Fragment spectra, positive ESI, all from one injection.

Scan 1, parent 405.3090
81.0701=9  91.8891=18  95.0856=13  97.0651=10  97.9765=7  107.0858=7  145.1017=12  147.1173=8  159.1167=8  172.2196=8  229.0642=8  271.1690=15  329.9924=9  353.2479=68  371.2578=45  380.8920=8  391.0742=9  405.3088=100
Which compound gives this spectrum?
Ion formula C22H42N2NaO3+; adduct and structure open. This ion alone may not settle the call. tR 3.9 min.

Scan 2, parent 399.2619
55.0547=5[C4H7+]  57.0704=3[C4H9+]  71.0858=7[C5H11+]  72.0811=22[C4H10N+]  73.0651=4[C4H9O+]  81.0701=6[C6H9+]  95.0855=4[C7H11+]  101.0599=6[C5H9O2+]  111.0444=4[C6H7O2+]  129.0549=6[C6H9O3+]  147.0654=4  272.1284=9  273.1315=29  274.1345=9  348.2882=5  365.3170=5  383.3276=6  399.2618=100[C22H36N2NaO3+ (precursor)]
What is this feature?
Likely formula C22H36N2O3 ([M+Na]+, ion C22H36N2NaO3+). This ion alone may not settle the call. tR 3.7 min.

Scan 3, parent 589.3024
299.1391=20[C17H19N2O3+]  301.1551=9[C17H21N2O3+]  333.1838=29[C21H23N3O+•]  334.1871=7  343.1653=11[C19H23N2O4+]  346.1915=54[C22H24N3O+]  347.1948=13  348.2073=58[C22H26N3O+]  349.2105=14  392.1971=21[C23H26N3O3+]  405.2045=12[C24H27N3O3+•]  406.2124=31[C24H28N3O3+]  407.2159=8  421.2359=19[C25H31N3O3+•]  464.2183=100[C26H30N3O5+]  465.2242=74  466.2307=25  589.3025=18[C33H41N4O6+ (precursor)]
Annotation?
Likely formula C33H40N4O6 ([M+H]+, ion C33H41N4O6+). Class: Tetrapyrroles and derivatives. tR 3.7 min.
Possible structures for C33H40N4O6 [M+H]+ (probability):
  CC=C1C(=CC2=NC(=Cc3[nH]c(CC4NC(=O)C(CC)=C4C)c(C)c3CCC(=O)O)C(CCC(=O)O)=C2C)NC(=O)C1C (in silico): 13%
  none of these: 87%

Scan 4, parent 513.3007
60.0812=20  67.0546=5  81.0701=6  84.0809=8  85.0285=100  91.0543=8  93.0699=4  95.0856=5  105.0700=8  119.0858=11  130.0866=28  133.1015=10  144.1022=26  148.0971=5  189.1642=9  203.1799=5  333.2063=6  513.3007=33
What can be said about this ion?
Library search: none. Ranked ion formulas (unconfirmed): C26H45N2O6S+ (score 0.13, explains 97%). Small ions: 144.1022 C7H14NO2+, 133.1015 C10H13+, 130.0866 C6H12NO2+, 119.0858 C9H11+, 105.0700 C8H9+, 95.0856 C7H11+, 91.0543 C7H7+, 85.0285 C4H5O2+, 84.0809 C5H10N+, 81.0701 C6H9+, 60.0812 C3H10N+. Often a marker: 85.0285 (the acylcarnitine marker); isomers are possible. tR 3.7 min.

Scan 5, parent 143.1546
72.0811=32[C4H10N+]  79.0181=4  84.9599=29  85.0762=9[C4H9N2+]  86.0966=4[C5H12N+]  98.0602=4  98.0966=6[C6H12N+]  100.1122=69[C6H14N+]  101.1156=4  102.9704=6  113.1076=5[C6H13N2+]  114.1154=100  115.1188=7  115.1232=3  120.0238=11  121.9664=13  122.0195=3  143.1546=18[C8H19N2+ (precursor)]
Identity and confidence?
Likely formula C8H18N2 ([M+H]+, ion C8H19N2+). tR 3.7 min.

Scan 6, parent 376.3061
58.0657=8  69.0703=7[C5H9+]  70.0655=100  72.0811=10  81.0701=12[C6H9+]  87.0919=28  88.0760=8  95.0858=9[C7H11+]  123.1172=8[C9H15+]  139.0394=10[C7H7O3+]  147.0808=10[C10H11O+]  175.0759=8  310.2741=41[C19H36NO2+]  311.2774=13  330.2428=10  339.3007=9  357.3115=18  359.2693=24
What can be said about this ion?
Best ion formula, uncertain: C20H42NO5+. tR 3.9 min.

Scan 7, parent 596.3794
81.0702=3  84.0446=9[C4H6NO+]  91.8900=3  95.0857=3  96.0444=5[C5H6NO+]  121.1011=3  126.0553=35[C6H8NO2+]  138.0554=100[C7H8NO2+]  139.0588=6  144.0660=19[C6H10NO3+]  168.0657=31[C8H10NO3+]  186.0765=38[C8H12NO4+]  191.0707=8[C11H11O3+]  204.0870=98[C8H14NO5+]  205.0902=6  279.7325=3  302.6959=3  537.3954=3
What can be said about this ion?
Tentatively CC(=O)NC1C(OC2CC3C4CCC(C(C)CCC(=O)O)C4(C)CCC3C3(C)CCC(O)CC23)OC(CO)C(O)C1O or a related isomer (C32H53NO9, [M+H]+). Class: Steroids and steroid derivatives. tR 3.8 min.
Possible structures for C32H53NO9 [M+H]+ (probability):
  CC(=O)NC1C(OC2CC3C4CCC(C(C)CCC(=O)O)C4(C)CCC3C3(C)CCC(O)CC23)OC(CO)C(O)C1O: 11%
  CC(=O)NC1C(OC2CCC3(C)C(C2)CC(O)C2C3CCC3(C)C(C(C)CCC(=O)O)CCC23)OC(CO)C(O)C1O: 8%
  CC(=O)NC1C(OC2CC3CC(O)CCC3(C)C3CCC4(C)C(C(C)CCC(=O)O)CCC4C23)OC(CO)C(O)C1O: 5%
  CC(=O)NC1C(OC2CCC3(C)C(CCC4C3CC(O)C3(C)C(C(C)CCC(=O)O)CCC43)C2)OC(CO)C(O)C1O: 5%
  CC(=O)NC1C(OC2CCC3(C)C(C2)C(O)CC2C4CCC(C(C)CCC(=O)O)C4(C)CCC23)OC(CO)C(O)C1O: 4%
  none of these: 67%

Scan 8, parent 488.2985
80.9480=3  85.0286=2[C4H5O2+]  100.1320=1  111.0810=1[C7H11O+]  116.9193=1  144.8878=1  146.8423=1  155.9741=1  173.9583=1  413.2663=11[C24H38NaO4+]  414.2703=3  431.2780=1[C24H40NaO5+]  470.2881=8[C26H41NNaO5+]  471.2922=2  476.5236=1  488.2988=100[C26H43NNaO6+ (precursor)]
Best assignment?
Best ion formula, uncertain: C26H43NNaO6+. This scan alone may not settle the call. tR 3.9 min.

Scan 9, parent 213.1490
67.0546=54[C5H7+]  69.0702=28[C5H9+]  72.0812=19  79.0545=24[C6H7+]  81.0701=100[C6H9+]  83.0857=30[C6H11+]  85.0649=23[C5H9O+]  88.0758=57  93.0700=55[C7H9+]  95.0856=81[C7H11+]  100.1121=28  107.0857=23[C8H11+]  109.1015=27[C8H13+]  123.0809=18[C8H11O+]  133.1017=34[C10H13+]  135.1175=20[C10H15+]  149.1325=26[C11H17+]  161.1327=26
Best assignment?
Likely formula C12H20O3 ([M+H]+, ion C12H21O3+). tR 3.8 min.

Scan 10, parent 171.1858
72.0447=4  72.0811=11[C4H10N+]  83.0857=2  86.0966=8[C5H12N+]  88.9526=4  89.0710=8  100.1122=100[C6H14N+]  101.1156=6  111.0806=2  113.1075=23[C6H13N2+]  128.1436=5[C8H18N+]  141.1389=3  142.1468=99  143.1500=10  148.9773=3  150.0144=3  171.1858=20[C10H23N2+ (precursor)]
What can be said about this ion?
Likely formula C10H22N2 ([M+H]+, ion C10H23N2+). tR 4.0 min.
Possible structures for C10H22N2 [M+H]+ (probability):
  N,N,N',N'-tetraethylethene-1,2-diamine, CCN(C=CN(CC)CC)CC: 17%
  none of these: 83%

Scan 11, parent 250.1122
69.0702=13[C5H9+]  134.0463=3  165.0231=2  182.0500=100[C6H8N5S+]  183.0534=7  184.0459=3  194.0501=15[C7H8N5S+]  250.1123=55[C11H16N5S+ (precursor)]
Identity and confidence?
Tentatively N-(3-methylbut-2-enyl)-2-methylsulfanyl-7H-purin-6-amine, CSc1nc(NCC=C(C)C)c2[nH]cnc2n1 (C11H15N5S, [M+H]+). tR 3.7 min.
Possible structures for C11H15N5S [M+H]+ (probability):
  N-(3-methylbut-2-enyl)-2-methylsulfanyl-7H-purin-6-amine, CSc1nc(NCC=C(C)C)c2[nH]cnc2n1: 62%
  none of these: 38%

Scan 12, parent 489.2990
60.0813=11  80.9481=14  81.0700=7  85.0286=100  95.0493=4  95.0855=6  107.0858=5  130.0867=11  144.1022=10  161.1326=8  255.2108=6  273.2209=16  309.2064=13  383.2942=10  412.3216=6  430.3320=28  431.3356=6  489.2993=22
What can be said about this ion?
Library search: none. Formula: undetermined. Small ions: 161.1326 C12H17+, 144.1022 C7H14NO2+, 130.0867 C6H12NO2+, 95.0855 C7H11+, 85.0286 C4H5O2+, 81.0700 C6H9+, 60.0813 C3H10N+. Often a marker: 85.0286 (the acylcarnitine marker); isomers are possible. tR 3.7 min.

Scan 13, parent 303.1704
86.0965=4  90.9767=3  91.8884=2  112.0759=4[C6H10NO+]  124.0761=6[C7H10NO+]  148.0758=6[C9H10NO+]  166.0864=15[C9H12NO2+]  180.1023=13[C10H14NO2+]  226.1228=3  228.1250=3  230.1417=5  243.1493=95[C15H19N2O+]  244.1530=14  257.1652=2  267.1492=3  285.1603=5[C17H21N2O2+]  287.1393=3  303.1704=100[C17H23N2O3+ (precursor)]
Identity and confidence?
Tentatively CCC1=C(C)C(=O)NC1=Cc1[nH]c(C)c(CCC(=O)O)c1C or a related isomer (C17H22N2O3, [M+H]+). Class: Tetrapyrroles and derivatives. tR 4.0 min.
Possible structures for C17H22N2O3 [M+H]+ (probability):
  CCC1=C(C)C(=O)NC1=Cc1[nH]c(C)c(CCC(=O)O)c1C: 29%
  CCC1=C(CC)C(=Cc2[nH]cc(CCC(=O)O)c2C)NC1=O: 5%
  CCC1=C(C)C(=O)NC1=Cc1cc(C)c(CCCC(=O)O)[nH]1: 4%
  none of these: 62%

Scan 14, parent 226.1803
55.0547=13[C4H7+]  69.0702=11[C5H9+]  81.0701=29[C6H9+]  83.0857=33[C6H11+]  90.9767=52  93.0701=14[C7H9+]  95.0856=25[C7H11+]  97.1013=15[C7H13+]  100.1122=55[C6H14N+]  107.0857=21[C8H11+]  109.1015=10[C8H13+]  121.1015=18[C9H13+]  163.1482=35[C12H19+]  180.1750=69[C12H22N+]  208.1699=14[C13H22NO+]  209.1541=11[C13H21O2+]  209.1652=13  226.1804=100[C13H24NO2+ (precursor)]
Annotation?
Best ion formula, uncertain: C13H24NO2+. tR 3.8 min.

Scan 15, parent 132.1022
60.0448=4  69.0702=4  72.0811=14[C4H10N+]  86.0603=3  86.0966=100[C5H12N+]  87.0442=3  87.1000=8  88.0044=9  88.0215=5  88.0757=13[C4H10NO+]  89.0020=3  97.0098=7  99.0034=7  114.0916=5[C6H12NO+]  115.1231=6  115.9644=4  122.0195=7  132.1023=7[C6H14NO2+ (precursor)]
Best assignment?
Tentatively Leucine, CC(C)CC(N)C(=O)O or a related isomer (C6H13NO2, [M+H]+). Class: Carboxylic acids and derivatives. tR 3.6 min.
Possible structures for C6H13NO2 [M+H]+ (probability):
  Leucine, CC(C)CC(N)C(=O)O: 67%
  Isoleucine, CCC(C)C(N)C(=O)O: 5%
  none of these: 28%

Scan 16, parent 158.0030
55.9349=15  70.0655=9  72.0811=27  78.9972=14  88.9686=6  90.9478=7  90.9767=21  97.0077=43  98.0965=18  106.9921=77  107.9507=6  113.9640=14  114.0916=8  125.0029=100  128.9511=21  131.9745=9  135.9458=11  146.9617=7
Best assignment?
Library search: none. Formula: undetermined. tR 3.6 min.

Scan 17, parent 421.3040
72.8754=4  91.8890=11  95.0857=4[C7H11+]  107.0858=3[C8H11+]  109.1015=6[C8H13+]  110.0604=10[C6H8NO+]  147.1171=7[C11H15+]  264.7380=3  277.2163=12[C18H29O2+]  280.2868=4  295.2271=5[C18H31O3+]  351.2325=4  351.2532=4[C21H35O4+]  351.7968=4  369.2638=6  393.4485=4  404.8988=4  421.3037=100[C22H42N2NaO4+ (precursor)]
Which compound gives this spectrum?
Likely formula C22H42N2O4 ([M+Na]+, ion C22H42N2NaO4+). This ion alone may not settle the call. tR 3.9 min.

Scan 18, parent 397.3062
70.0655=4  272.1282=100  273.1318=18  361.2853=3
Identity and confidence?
Best ion formula, uncertain: C22H41N2O4+. This scan alone may not settle the call. Much of the strong signal is not assigned to this ion. tR 3.7 min.

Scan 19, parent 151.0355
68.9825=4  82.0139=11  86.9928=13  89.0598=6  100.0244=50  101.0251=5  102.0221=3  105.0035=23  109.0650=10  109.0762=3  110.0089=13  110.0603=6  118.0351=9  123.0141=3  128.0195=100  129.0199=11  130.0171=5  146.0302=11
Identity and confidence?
Probably not a sample metabolite as such: magnesium adduct ion, MgC5H7N2O2+. tR 3.7 min.

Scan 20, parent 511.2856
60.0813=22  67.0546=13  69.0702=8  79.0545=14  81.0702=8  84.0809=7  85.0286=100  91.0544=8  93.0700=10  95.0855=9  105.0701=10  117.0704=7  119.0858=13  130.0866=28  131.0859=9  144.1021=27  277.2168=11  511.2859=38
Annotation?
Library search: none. Ranked ion formulas (unconfirmed): C22H43N2O11+ (score 0.20, explains 100%). Small ions: 144.1021 C7H14NO2+, 131.0859 C10H11+, 130.0866 C6H12NO2+, 119.0858 C9H11+, 117.0704 C9H9+, 105.0701 C8H9+, 95.0855 C7H11+, 93.0700 C7H9+, 91.0544 C7H7+, 85.0286 C4H5O2+, 84.0809 C5H10N+, 81.0702 C6H9+, 79.0545 C6H7+, 69.0702 C5H9+, 67.0546 C5H7+, 60.0813 C3H10N+. Often a marker: 85.0286 (the acylcarnitine marker); isomers are possible. tR 3.6 min.

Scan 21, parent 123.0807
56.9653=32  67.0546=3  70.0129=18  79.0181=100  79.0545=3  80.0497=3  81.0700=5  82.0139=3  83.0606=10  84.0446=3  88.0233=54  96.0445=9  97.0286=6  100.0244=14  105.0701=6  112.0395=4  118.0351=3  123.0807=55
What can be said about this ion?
Likely formula C8H10O ([M+H]+, ion C8H11O+). tR 3.6 min.

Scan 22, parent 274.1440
69.0702=3  84.0809=5[C5H10N+]  86.0966=18[C5H12N+]  112.0759=8[C6H10NO+]  115.0543=2  123.0443=10[C7H7O2+]  133.0650=3  143.0494=2  147.0443=8[C9H7O2+]  151.0996=3  152.1072=8[C9H14NO+]  161.0598=9[C10H9O2+]  171.0441=6[C11H7O2+]  189.0550=86[C11H9O3+]  190.0584=11  274.1439=100[C16H20NO3+ (precursor)]
Identity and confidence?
Tentatively O=C(C=CC=Cc1ccc(O)c(O)c1)N1CCCCC1 (C16H19NO3, [M+H]+). Class: Piperidines. tR 3.6 min.
Possible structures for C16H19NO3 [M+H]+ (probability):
  O=C(C=CC=Cc1ccc(O)c(O)c1)N1CCCCC1: 66%
  none of these: 34%

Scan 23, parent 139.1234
56.9653=5  70.0654=5[C4H8N+]  72.9374=2  74.0967=10[C4H12N+]  96.0809=2[C6H10N+]  97.0762=5[C5H9N2+]  98.0601=3  98.0965=8[C6H12N+]  108.0445=2  111.0918=5[C6H11N2+]  111.9684=2  113.9641=4  116.9720=4  121.0399=3  122.0603=2  124.1123=2  125.1076=2[C7H13N2+]  139.1234=100[C8H15N2+ (precursor)]
Identity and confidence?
Best ion formula, uncertain: C8H15N2+. This spectrum alone may not be enough to confirm it. tR 3.8 min.

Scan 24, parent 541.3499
67.0546=26[C5H7+]  70.0655=91[C4H8N+]  72.0811=16[C4H10N+]  81.0701=27[C6H9+]  150.0916=56[C9H12NO+]  151.0756=25[C9H11O2+]  162.0915=21[C10H12NO+]  245.1902=15[C17H25O+]  342.2431=15  344.2592=19[C22H34NO2+]  439.2961=50[C27H39N2O3+]  451.2957=25[C28H39N2O3+]  457.3063=100[C27H41N2O4+]  458.3097=28  469.3061=23[C28H41N2O4+]  487.3169=37[C28H43N2O5+]  523.3400=35[C28H47N2O7+]  541.3497=20[C28H49N2O8+ (precursor)]
Annotation?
Best ion formula, uncertain: C28H49N2O8+. tR 3.8 min.

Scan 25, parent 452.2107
76.0218=6[C2H6NS+]  110.0715=16  120.0117=19[C3H6NO2S+]  122.0273=100[C3H8NO2S+]  156.0770=8  191.1068=9[C12H15O2+]  197.0966=4[C14H13O+]  215.1069=12[C14H15O2+]  225.1277=10[C16H17O+]  243.1383=12[C16H19O2+]  267.1744=23[C19H23O+]  268.1779=5  285.1852=77[C19H25O2+]  286.1884=16  317.1574=16[C19H25O2S+]  331.1909=14[C20H27O4+]  406.2053=15[C22H32NO4S+]  407.2071=4
Annotation?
Likely formula C23H33NO6S ([M+H]+, ion C23H34NO6S+). tR 3.6 min.

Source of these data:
Organism or sample type: Homo sapiens
Mass spectrometer: Q Exactive
Preparation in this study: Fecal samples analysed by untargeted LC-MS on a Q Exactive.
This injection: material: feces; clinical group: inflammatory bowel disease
Project: IBD Stool Samples Metabolomics
MassIVE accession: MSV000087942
